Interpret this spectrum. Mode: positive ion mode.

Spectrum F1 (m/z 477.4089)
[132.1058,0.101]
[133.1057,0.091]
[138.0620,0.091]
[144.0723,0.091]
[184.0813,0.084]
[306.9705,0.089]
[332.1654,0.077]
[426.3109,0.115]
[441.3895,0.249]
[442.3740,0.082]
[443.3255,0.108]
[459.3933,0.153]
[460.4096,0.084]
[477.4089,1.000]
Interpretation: Ion formula probably C29H53N2O3+. This scan alone may not settle the call. It comes off at 252 s.

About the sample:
Source: Homo sapiens
Mass spectrometer: impact
Clinical group: healthy
Extract: ethanol-water (9:1)
Method: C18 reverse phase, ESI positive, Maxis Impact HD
Material: feces
Time: day 2
Dataset: Malawi Legume Study
Tags: Stool, metabolomics
